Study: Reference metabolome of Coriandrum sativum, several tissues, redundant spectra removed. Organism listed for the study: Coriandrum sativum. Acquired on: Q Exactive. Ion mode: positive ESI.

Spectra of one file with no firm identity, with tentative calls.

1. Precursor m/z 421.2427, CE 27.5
55.055;0.36 (C4H7+)
57.071;0.19 (C4H9+)
69.071;0.31 (C5H9+)
81.071;0.12 (C6H9+)
83.086;1.00 (C6H11+)
95.086;0.12 (C7H11+)
97.102;0.31 (C7H13+)
115.039;0.11 (C5H7O3+)
171.174;0.74 (C11H23O+)
189.039;0.27 (C7H9O6+)
191.106;0.33 (C12H15O2+)
216.041;0.16
231.065;0.44 (C13H11O4+)
403.153;0.11
Ion formula probably C20H37O9+.

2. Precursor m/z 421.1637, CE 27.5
191.106;0.08 (C12H15O2+)
216.041;0.77 (C12H8O4+•)
231.065;1.00 (C13H11O4+)
232.068;0.05
421.164;0.07 (precursor)
Ion formula probably C25H25O6+.

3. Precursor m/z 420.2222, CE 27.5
57.071;0.62 (C4H9+)
79.055;0.18 (C6H7+)
85.029;0.11 (C4H5O2+)
85.065;1.00 (C5H9O+)
97.029;0.04 (C5H5O2+)
107.049;0.63 (C7H7O+)
139.075;0.30 (C8H11O2+)
223.132;0.54 (C13H19O3+)
Ion formula probably C19H34NO9+.

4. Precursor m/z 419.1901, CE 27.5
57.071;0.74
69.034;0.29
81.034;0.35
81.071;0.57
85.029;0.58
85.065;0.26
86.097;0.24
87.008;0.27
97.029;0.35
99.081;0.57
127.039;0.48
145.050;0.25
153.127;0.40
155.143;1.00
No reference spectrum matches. No formula scored well. By mass alone: 127.039 C6H7O3+, 99.081 C6H11O+, 97.029 C5H5O2+, 87.008 C3H3O3+, 86.097 C5H12N+, 85.065 C5H9O+, 85.029 C4H5O2+, 81.071 C6H9+, 81.034 C5H5O+, 69.034 C4H5O+.

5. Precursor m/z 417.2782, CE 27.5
67.055;0.48 (C5H7+)
81.070;0.58 (C6H9+)
91.055;0.38 (C7H7+)
93.070;0.49 (C7H9+)
95.086;0.51 (C7H11+)
105.070;0.66 (C8H9+)
107.086;0.51 (C8H11+)
109.065;0.83 (C7H9O+)
119.086;0.67 (C9H11+)
121.101;0.60 (C9H13+)
133.101;0.64 (C10H13+)
155.010;0.40
157.101;0.47 (C12H13+)
417.277;1.00 (precursor)
Ion formula probably C29H37O2+.

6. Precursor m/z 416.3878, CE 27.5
118.065;0.04 (C8H8N+)
132.081;0.02 (C9H10N+)
146.096;0.06 (C10H12N+)
160.112;0.01 (C11H14N+)
162.091;0.05 (C10H12NO+)
176.107;0.05 (C11H14NO+)
177.115;0.01
190.122;0.08 (C12H16NO+)
204.138;0.02 (C13H18NO+)
274.217;0.01 (C18H28NO+)
316.299;0.04
330.315;0.01 (C23H40N+ (loss of C5H10O))
372.362;0.08 (C26H46N+ (loss of C2H4O))
416.390;1.00 (precursor)
Ion formula probably C28H50NO+.

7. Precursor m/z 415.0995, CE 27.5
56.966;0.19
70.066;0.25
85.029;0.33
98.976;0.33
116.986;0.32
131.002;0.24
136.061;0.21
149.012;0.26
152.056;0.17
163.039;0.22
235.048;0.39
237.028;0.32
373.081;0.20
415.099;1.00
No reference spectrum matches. No formula scored well. By mass alone: 85.029 C4H5O2+, 70.066 C4H8N+.

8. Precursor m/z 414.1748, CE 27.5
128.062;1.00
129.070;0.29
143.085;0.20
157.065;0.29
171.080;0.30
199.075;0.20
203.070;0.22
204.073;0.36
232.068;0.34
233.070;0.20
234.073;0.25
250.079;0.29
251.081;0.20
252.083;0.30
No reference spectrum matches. No formula scored well. By mass alone: 143.085 C11H11+, 129.070 C10H9+.
